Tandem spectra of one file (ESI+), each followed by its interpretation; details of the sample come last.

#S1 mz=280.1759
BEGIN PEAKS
81.0337 -> I=19 (C5H5O+)
86.0965 -> I=18
95.0861 -> I=10 (C7H11+)
107.0851 -> I=12 (C8H11+)
108.0810 -> I=17
117.9403 -> I=10
120.0812 -> I=13
124.0764 -> I=11
125.0962 -> I=16 (C8H13O+)
136.0757 -> I=20
149.0708 -> I=21
150.0907 -> I=18 (C9H12NO+)
161.0837 -> I=33 (C10H11NO+•)
179.0941 -> I=22 (C10H13NO2+•)
180.1021 -> I=100 (C10H14NO2+)
216.1019 -> I=12
220.0980 -> I=15
220.1347 -> I=14
221.0823 -> I=11
230.0461 -> I=13
234.1136 -> I=32
234.1496 -> I=26
242.1737 -> I=10
245.1377 -> I=14 (C12H21O5+ loss of H2O + NH3)
262.1086 -> I=35
262.1467 -> I=32
262.1809 -> I=33
267.9005 -> I=11
END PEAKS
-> Ion formula C12H26NO6+; adduct and structure open. This scan alone may not settle the call. Estimated probability 0.97. Eluted at 3.0 min.

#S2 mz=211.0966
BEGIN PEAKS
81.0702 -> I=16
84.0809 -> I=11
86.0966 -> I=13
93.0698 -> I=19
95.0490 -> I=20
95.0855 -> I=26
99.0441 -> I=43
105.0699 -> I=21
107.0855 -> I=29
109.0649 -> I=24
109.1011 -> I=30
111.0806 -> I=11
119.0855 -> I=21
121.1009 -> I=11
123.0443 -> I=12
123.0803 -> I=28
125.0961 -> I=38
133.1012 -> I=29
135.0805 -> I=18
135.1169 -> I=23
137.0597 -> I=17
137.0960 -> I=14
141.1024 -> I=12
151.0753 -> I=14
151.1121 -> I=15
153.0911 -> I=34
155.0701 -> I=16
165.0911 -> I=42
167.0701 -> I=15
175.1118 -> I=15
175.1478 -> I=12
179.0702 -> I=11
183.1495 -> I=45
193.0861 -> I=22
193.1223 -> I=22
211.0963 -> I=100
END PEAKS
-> Losses from the precursor: H2O to 193.0861, CH2O2 to 165.0911, C2H2O3 to 137.0960, C3H2O3 to 125.0961. By mass alone: 155.0701 C8H11O3+, 151.1121 C10H15O+, 141.1024 C7H13N2O+, 137.0960 C9H13O+, 135.1169 C10H15+, 135.0805 C9H11O+, 133.1012 C10H13+, 125.0961 C8H13O+, 123.0803 C8H11O+, 123.0443 C7H7O2+, 121.1009 C9H13+, 119.0855 C9H11+, 111.0806 C7H11O+, 109.1011 C8H13+, 109.0649 C7H9O+, 107.0855 C8H11+, 105.0699 C8H9+, 99.0441 C5H7O2+, 95.0855 C7H11+, 95.0490 C6H7O+, 93.0698 C7H9+, 81.0702 C6H9+. Formula: undetermined. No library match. Eluted at 3.0 min.

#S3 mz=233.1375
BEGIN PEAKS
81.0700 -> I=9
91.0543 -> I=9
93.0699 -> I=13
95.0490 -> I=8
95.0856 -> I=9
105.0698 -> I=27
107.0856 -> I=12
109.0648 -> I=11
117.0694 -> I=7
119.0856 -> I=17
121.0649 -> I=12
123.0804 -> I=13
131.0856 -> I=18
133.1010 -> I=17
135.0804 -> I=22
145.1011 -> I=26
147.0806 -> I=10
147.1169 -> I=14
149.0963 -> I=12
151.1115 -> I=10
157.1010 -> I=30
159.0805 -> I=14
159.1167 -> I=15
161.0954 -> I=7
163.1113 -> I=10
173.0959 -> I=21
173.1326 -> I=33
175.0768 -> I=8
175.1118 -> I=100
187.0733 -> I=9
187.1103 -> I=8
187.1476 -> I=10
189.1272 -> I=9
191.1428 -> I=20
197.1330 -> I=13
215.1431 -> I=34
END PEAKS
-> Ion formula C11H21O5+; adduct and structure open. Another ion of the same compound would help confirm this. Eluted at 3.0 min.

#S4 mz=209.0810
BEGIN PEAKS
91.0542 -> I=11 (C7H7+)
93.0699 -> I=14 (C7H9+)
95.0492 -> I=5 (C6H7O+)
97.0648 -> I=6 (C6H9O+)
103.0542 -> I=27 (C8H7+)
107.0491 -> I=10 (C7H7O+)
107.0855 -> I=4 (C8H11+)
117.0335 -> I=13 (C8H5O+ loss of C3H8O3)
119.0491 -> I=5 (C8H7O+ loss of C3H6O3)
121.0648 -> I=38 (C8H9O+ loss of C3H4O3)
123.0805 -> I=5 (C8H11O+ loss of C3H2O3)
125.0597 -> I=11 (C7H9O2+ loss of C4H4O2)
131.0492 -> I=24 (C9H7O+ loss of C2H6O3)
134.0362 -> I=5
135.0440 -> I=4 (C8H7O2+ loss of C3H6O2)
145.0284 -> I=47 (C9H5O2+ loss of C2H8O2)
147.0440 -> I=9 (C9H7O2+ loss of C2H6O2)
148.0518 -> I=9
149.0598 -> I=56 (C9H9O2+ loss of C2H4O2)
149.0961 -> I=10
151.1118 -> I=8
153.0546 -> I=18 (C8H9O3+ loss of C3H4O)
159.0440 -> I=4 (C10H7O2+ loss of CH6O2)
163.0390 -> I=7 (C9H7O3+ loss of C2H6O)
163.0754 -> I=16 (C10H11O2+ loss of CH2O2)
166.0625 -> I=7
176.0468 -> I=8
177.0547 -> I=100 (C10H9O3+ loss of CH4O)
181.0858 -> I=16 (C10H13O3+ loss of CO)
191.0702 -> I=60 (C11H11O3+ loss of H2O)
194.0574 -> I=5
209.0809 -> I=71 (C11H13O4+ (precursor))
END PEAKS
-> [M+H]+ of C11H12O4; best candidate, uncertain: Sinapaldehyde, COc1cc(C=CC=O)cc(OC)c1O. Estimated probability 0.64. Eluted at 3.1 min.
Possible structures for C11H12O4 [M+H]+ (probability): Sinapaldehyde, COc1cc(C=CC=O)cc(OC)c1O, p=64%; 6,8-dimethoxy-2H-chromen-7-ol, COc1cc2c(c(OC)c1O)OCC=C2, p=5%; C=CCC1=CC(=O)C(OC)=C(OC)C1=O (in silico), p=3%; something else, p=28%

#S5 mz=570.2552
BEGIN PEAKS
151.0756 -> I=4 (C9H11O2+)
161.0600 -> I=9 (C10H9O2+)
167.0706 -> I=12 (C9H11O3+)
177.0910 -> I=100 (C11H13O2+)
181.0858 -> I=10 (C10H13O3+)
189.0908 -> I=8 (C12H13O2+)
193.0859 -> I=47 (C11H13O3+)
221.1173 -> I=7 (C13H17O3+)
361.1647 -> I=13 (C20H25O6+)
END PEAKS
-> Tentatively COc1cc(C2Oc3c(OC)cc(CCCO)cc3C2COC2OC(CO)C(O)C(O)C2O)cc(OC)c1O or a related isomer (C27H36O12, [M+NH4]+). Likely class: 2-arylbenzofuran flavonoids. Estimated probability 0.52. Eluted at 3.1 min.
Possible structures for C27H36O12 [M+NH4]+ (probability): COc1cc(C2Oc3c(OC)cc(CCCO)cc3C2COC2OC(CO)C(O)C(O)C2O)cc(OC)c1O, p=25%; something else, p=75%

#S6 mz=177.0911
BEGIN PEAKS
79.0547 -> I=1 (C6H7+ loss of C5H6O2)
89.0386 -> I=3 (C7H5+ loss of C4H8O2)
91.0542 -> I=5 (C7H7+ loss of C4H6O2)
93.0700 -> I=5 (C7H9+ loss of C4H4O2)
95.0491 -> I=2 (C6H7O+ loss of C5H6O)
95.0856 -> I=2 (C7H11+ loss of C4H2O2)
103.0542 -> I=2 (C8H7+ loss of C3H6O2)
105.0699 -> I=3 (C8H9+ loss of C3H4O2)
107.0491 -> I=2 (C7H7O+ loss of C4H6O)
107.0857 -> I=5 (C8H11+ loss of C3H2O2)
109.0651 -> I=1 (C7H9O+ loss of C4H4O)
117.0335 -> I=8 (C8H5O+ loss of C3H8O)
117.0699 -> I=6 (C9H9+ loss of C2H4O2)
119.0855 -> I=7 (C9H11+ loss of C2H2O2)
121.0648 -> I=8 (C8H9O+ loss of C3H4O)
121.1011 -> I=3 (C9H13+ loss of C2O2)
131.0495 -> I=1 (C9H7O+ loss of C2H6O)
131.0855 -> I=6 (C10H11+ loss of CH2O2)
133.0653 -> I=1 (C9H9O+ loss of C2H4O)
133.1011 -> I=6 (C10H13+ loss of CO2)
134.0366 -> I=1
135.0439 -> I=2 (C8H7O2+ loss of C3H6)
135.0805 -> I=3 (C9H11O+ loss of C2H2O)
135.1167 -> I=4
145.0284 -> I=25
149.0598 -> I=13 (C9H9O2+ loss of C2H4)
149.0965 -> I=4 (C10H13O+ loss of CO)
149.1325 -> I=2
159.0806 -> I=3 (C11H11O+ loss of H2O)
159.1169 -> I=10
162.0676 -> I=5 (C10H10O2+•)
163.0395 -> I=1
177.0909 -> I=100 (C11H13O2+ (precursor))
END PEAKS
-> Ion formula C11H13O2+; adduct and structure open. Estimated probability 1.00. Eluted at 3.1 min.
Possible structures for C11H14O3 [M+H-H2O]+ (probability): Methoxyeugenol, C=CCc1cc(OC)c(O)c(OC)c1, p=11%; something else, p=89%

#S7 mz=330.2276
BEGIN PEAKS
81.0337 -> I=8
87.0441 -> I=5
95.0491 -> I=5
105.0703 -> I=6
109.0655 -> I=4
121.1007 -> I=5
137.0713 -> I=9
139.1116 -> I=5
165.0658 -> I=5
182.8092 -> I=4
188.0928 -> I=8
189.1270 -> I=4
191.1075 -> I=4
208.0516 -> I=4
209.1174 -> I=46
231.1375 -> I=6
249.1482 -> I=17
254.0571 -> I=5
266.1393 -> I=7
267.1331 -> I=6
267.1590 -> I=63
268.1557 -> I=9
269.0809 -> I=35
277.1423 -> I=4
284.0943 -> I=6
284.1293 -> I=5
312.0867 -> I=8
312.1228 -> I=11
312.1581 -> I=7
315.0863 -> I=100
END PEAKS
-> Ion formula C17H32NO5+; adduct and structure open. Much of the strong signal is not assigned to this ion. Eluted at 3.1 min.

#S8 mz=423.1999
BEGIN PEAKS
107.0492 -> I=6 (C7H7O+)
131.0490 -> I=6 (C9H7O+)
133.0649 -> I=5 (C9H9O+)
161.0597 -> I=9 (C10H9O2+)
163.0754 -> I=14 (C10H11O2+)
167.0703 -> I=100 (C9H11O3+)
181.0857 -> I=6 (C10H13O3+)
193.0859 -> I=19 (C11H13O3+)
END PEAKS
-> [M+H]+ of C22H30O8; best candidate, uncertain: 5,5'-Dimethoxysecoisolariciresinol, COc1cc(CC(CO)C(CO)Cc2cc(OC)c(O)c(OC)c2)cc(OC)c1O. Likely class: Dibenzylbutane lignans. Estimated probability 0.56. Eluted at 3.1 min.
Possible structures for C22H30O8 [M+H]+ (probability): 5,5'-Dimethoxysecoisolariciresinol, COc1cc(CC(CO)C(CO)Cc2cc(OC)c(O)c(OC)c2)cc(OC)c1O, p=56%; COc1cc(CC(O)C(O)CC(O)CCc2cc(OC)c(O)c(OC)c2)ccc1O, p=4%; something else, p=40%

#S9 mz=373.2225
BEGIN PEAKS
81.0337 -> I=8 (C5H5O+)
81.0702 -> I=12 (C6H9+)
83.0495 -> I=5 (C5H7O+)
84.0446 -> I=5
85.0650 -> I=6 (C5H9O+)
93.0703 -> I=8 (C7H9+)
95.0496 -> I=7 (C6H7O+)
95.0855 -> I=23 (C7H11+)
99.0440 -> I=5 (C5H7O2+)
105.0698 -> I=8 (C8H9+)
107.0856 -> I=12 (C8H11+)
109.0647 -> I=10 (C7H9O+)
109.1012 -> I=70 (C8H13+)
111.0805 -> I=7 (C7H11O+)
119.0854 -> I=41 (C9H11+)
121.1013 -> I=9 (C9H13+)
123.0809 -> I=9 (C8H11O+)
123.1168 -> I=5 (C9H15+)
127.0759 -> I=5 (C7H11O2+)
133.1012 -> I=22 (C10H13+)
135.1168 -> I=100 (C10H15+)
137.0592 -> I=10 (C8H9O2+)
137.0960 -> I=17 (C9H13O+)
147.1176 -> I=5 (C11H15+)
149.1329 -> I=4 (C11H17+)
151.0746 -> I=7 (C9H11O2+)
151.1481 -> I=10 (C11H19+)
167.0703 -> I=7 (C9H11O3+)
175.1483 -> I=54 (C13H19+)
181.0492 -> I=7 (C9H9O4+)
187.0744 -> I=5
193.1590 -> I=63 (C13H21O+)
211.1693 -> I=46 (C13H23O2+)
327.1275 -> I=5
344.3586 -> I=5
355.1258 -> I=5
END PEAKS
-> Ion C19H33O7+, likely [M+H]+ of C19H32O7; structure open. Likely class: Fatty Acyls. Estimated probability 0.95. Eluted at 3.1 min.
Possible structures for C19H32O7 [M+H]+ (probability): CC1=CC(=O)CC(C)(C)C1CCC(C)OC1OC(CO)C(O)C(O)C1O, p=12%; something else, p=88%

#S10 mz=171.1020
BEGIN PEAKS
79.0544 -> I=30 (C6H7+ loss of C3H8O3)
79.8842 -> I=6
81.0700 -> I=30 (C6H9+ loss of C3H6O3)
83.0493 -> I=17 (C5H7O+ loss of C4H8O2)
83.0856 -> I=68 (C6H11+ loss of C3H4O3)
89.0710 -> I=10
93.0697 -> I=19 (C7H9+ loss of C2H6O3)
95.0491 -> I=20 (C6H7O+ loss of C3H8O2)
97.1012 -> I=100 (C7H13+ loss of C2H2O3)
100.0377 -> I=7
100.1122 -> I=10
105.0698 -> I=9 (C8H9+ loss of CH6O3)
107.0857 -> I=45 (C8H11+ loss of CH2O2 + H2O)
109.0644 -> I=17 (C7H9O+ loss of C2H6O2)
109.1014 -> I=8 (C8H13+ loss of CH2O3)
111.0439 -> I=16 (C6H7O2+ loss of C3H8O)
111.0806 -> I=29 (C7H11O+ loss of C2H4O2)
125.0599 -> I=10 (C7H9O2+ loss of C2H6O)
125.0960 -> I=62 (C8H13O+ loss of CH2O2)
127.0398 -> I=8 (C6H7O3+ loss of C3H8)
128.0620 -> I=20
129.0701 -> I=9
130.1230 -> I=7
139.0390 -> I=31
141.0700 -> I=10
143.0857 -> I=62
143.1065 -> I=9 (C8H15O2+ loss of CO)
153.0552 -> I=9
153.0904 -> I=18 (C9H13O2+ loss of H2O)
156.0936 -> I=82
164.9848 -> I=8
END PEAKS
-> Ion C9H15O3+, likely [M+H]+ of C9H14O3; structure open. Estimated probability 0.75. Eluted at 3.1 min.

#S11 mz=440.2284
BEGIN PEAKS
107.0490 -> I=4 (C7H7O+)
131.0495 -> I=5 (C9H7O+)
161.0598 -> I=7 (C10H9O2+)
163.0753 -> I=17 (C10H11O2+)
167.0703 -> I=100 (C9H11O3+)
181.0860 -> I=5 (C10H13O3+)
187.0760 -> I=4 (C12H11O2+)
193.0859 -> I=20 (C11H13O3+)
355.1545 -> I=9 (C21H23O5+ loss of CH11NO3)
405.1895 -> I=4 (C22H29O7+ loss of H2O + NH3)
END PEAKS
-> [M+NH4]+ of C22H30O8; best candidate, uncertain: 5,5'-Dimethoxysecoisolariciresinol, COc1cc(CC(CO)C(CO)Cc2cc(OC)c(O)c(OC)c2)cc(OC)c1O. Estimated probability 0.54. Eluted at 3.1 min.
Possible structures for C22H30O8 [M+NH4]+ (probability): 5,5'-Dimethoxysecoisolariciresinol, COc1cc(CC(CO)C(CO)Cc2cc(OC)c(O)c(OC)c2)cc(OC)c1O, p=54%; something else, p=46%

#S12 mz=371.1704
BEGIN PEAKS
85.0649 -> I=25 (C5H9O+)
103.0754 -> I=7 (C5H11O2+)
149.0234 -> I=95 (C8H5O3+)
167.0339 -> I=10 (C8H7O4+)
233.0810 -> I=7
251.0915 -> I=81 (C13H15O5+)
269.1021 -> I=100 (C13H17O6+)
353.1595 -> I=49 (C18H25O7+ loss of H2O)
END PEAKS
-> Tentatively CC(CO)(CO)COC(=O)c1ccc(C(=O)OCC(C)(CO)CO)cc1 or a related isomer (C18H26O8, [M+H]+). Likely class: Benzene and substituted derivatives. Estimated probability 0.51. Eluted at 3.2 min.
Possible structures for C18H26O8 [M+H]+ (probability): CC(CO)(CO)COC(=O)c1ccc(C(=O)OCC(C)(CO)CO)cc1, p=18%; CC(CO)(CO)COC(=O)c1ccccc1C(=O)OCC(C)(CO)CO, p=5%; bis(3,5-dihydroxypentyl) benzene-1,3-dicarboxylate, O=C(OCCC(O)CCO)c1cccc(C(=O)OCCC(O)CCO)c1, p=3%; bis(2,3-dihydroxypentan-3-yl) benzene-1,4-dicarboxylate, CCC(O)(OC(=O)c1ccc(C(=O)OC(O)(CC)C(C)O)cc1)C(C)O, p=3%; something else, p=71%

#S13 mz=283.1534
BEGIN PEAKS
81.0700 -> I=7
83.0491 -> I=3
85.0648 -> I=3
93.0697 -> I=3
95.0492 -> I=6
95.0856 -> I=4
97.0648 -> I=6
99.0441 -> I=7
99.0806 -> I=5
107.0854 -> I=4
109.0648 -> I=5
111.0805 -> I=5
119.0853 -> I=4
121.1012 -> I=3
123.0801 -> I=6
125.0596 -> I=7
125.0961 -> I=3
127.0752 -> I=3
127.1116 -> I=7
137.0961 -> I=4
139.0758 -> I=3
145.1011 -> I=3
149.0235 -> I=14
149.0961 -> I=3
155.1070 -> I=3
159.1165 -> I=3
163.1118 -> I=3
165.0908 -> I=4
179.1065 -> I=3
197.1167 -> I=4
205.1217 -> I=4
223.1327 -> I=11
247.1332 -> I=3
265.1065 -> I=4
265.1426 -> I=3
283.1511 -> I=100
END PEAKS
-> Losses from the precursor: H2O to 265.1426, C2H4O2 to 223.1327, C6H10O4 to 137.0961, C6H10O5 to 121.1012. Tentative formulas, best first: C15H23O5+ 0.85. If C15H23O5+: fragments: 265.1426 C15H21O4+, 247.1332 C15H19O3+, 223.1327 C13H19O3+, 205.1217 C13H17O2+, 197.1167 C11H17O3+, 179.1065 C11H15O2+, 165.0908 C10H13O2+, 163.1118 C11H15O+, 159.1165 C12H15+, 155.1070 C9H15O2+, 149.0961 C10H13O+, 149.0235 C8H5O3+, 145.1011 C11H13+, 139.0758 C8H11O2+, 137.0961 C9H13O+, 127.1116 C8H15O+, 127.0752 C7H11O2+, 125.0961 C8H13O+, 125.0596 C7H9O2+, 123.0801 C8H11O+, 121.1012 C9H13+, 119.0853 C9H11+, 111.0805 C7H11O+, 109.0648 C7H9O+, 107.0854 C8H11+, 99.0806 C6H11O+, 99.0441 C5H7O2+, 97.0648 C6H9O+, 95.0856 C7H11+, 95.0492 C6H7O+, 93.0697 C7H9+, 85.0648 C5H9O+, 83.0491 C5H7O+, 81.0700 C6H9+. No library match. Eluted at 3.2 min.

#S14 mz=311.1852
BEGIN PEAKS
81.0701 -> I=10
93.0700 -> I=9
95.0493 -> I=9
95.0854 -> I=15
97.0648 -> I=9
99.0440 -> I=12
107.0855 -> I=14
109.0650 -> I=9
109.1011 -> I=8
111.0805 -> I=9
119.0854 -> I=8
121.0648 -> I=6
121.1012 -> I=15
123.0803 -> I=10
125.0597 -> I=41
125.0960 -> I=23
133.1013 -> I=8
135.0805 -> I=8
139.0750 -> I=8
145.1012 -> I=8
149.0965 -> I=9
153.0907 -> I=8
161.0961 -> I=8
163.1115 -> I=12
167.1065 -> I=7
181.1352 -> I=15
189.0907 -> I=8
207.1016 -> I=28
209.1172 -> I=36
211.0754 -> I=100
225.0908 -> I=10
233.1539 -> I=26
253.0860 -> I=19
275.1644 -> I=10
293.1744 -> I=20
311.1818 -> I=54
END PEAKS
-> Likely calcium adduct ion: CaC11H31N2O5+. Estimated probability 0.59. Eluted at 3.2 min.

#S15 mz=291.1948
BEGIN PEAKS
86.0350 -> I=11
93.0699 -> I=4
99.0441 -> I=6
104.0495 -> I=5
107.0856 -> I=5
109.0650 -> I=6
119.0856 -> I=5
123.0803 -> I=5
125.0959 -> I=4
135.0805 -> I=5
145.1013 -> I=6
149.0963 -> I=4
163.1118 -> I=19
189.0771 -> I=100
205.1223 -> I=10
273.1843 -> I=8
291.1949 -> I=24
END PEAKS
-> Best ion formula, uncertain: C18H27O3+. Much of the strong signal is not assigned to this ion. Eluted at 3.2 min.

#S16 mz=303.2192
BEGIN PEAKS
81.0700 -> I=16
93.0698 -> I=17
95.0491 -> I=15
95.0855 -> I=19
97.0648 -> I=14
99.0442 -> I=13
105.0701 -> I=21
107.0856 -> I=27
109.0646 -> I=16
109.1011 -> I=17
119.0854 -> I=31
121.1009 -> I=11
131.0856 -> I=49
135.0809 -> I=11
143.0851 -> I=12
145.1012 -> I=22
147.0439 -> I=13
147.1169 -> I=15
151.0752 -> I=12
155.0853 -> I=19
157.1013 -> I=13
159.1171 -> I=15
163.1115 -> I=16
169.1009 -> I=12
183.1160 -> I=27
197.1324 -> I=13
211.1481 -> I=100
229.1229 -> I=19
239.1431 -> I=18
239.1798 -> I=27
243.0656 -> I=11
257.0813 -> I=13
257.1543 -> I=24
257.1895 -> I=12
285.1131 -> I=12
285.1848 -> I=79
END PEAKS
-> By mass alone: 109.1011 C8H13+, 99.0442 C5H7O2+, 97.0648 C6H9O+, 95.0855 C7H11+, 95.0491 C6H7O+, 93.0698 C7H9+, 81.0700 C6H9+. Formula: undetermined. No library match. Eluted at 3.2 min.

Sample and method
Organism listed for the study: Homo sapiens
MS platform: Q Exactive
Material: surface swab
Setting: house
Extract: ethanol
Study: Homechem LCMS data
Keywords: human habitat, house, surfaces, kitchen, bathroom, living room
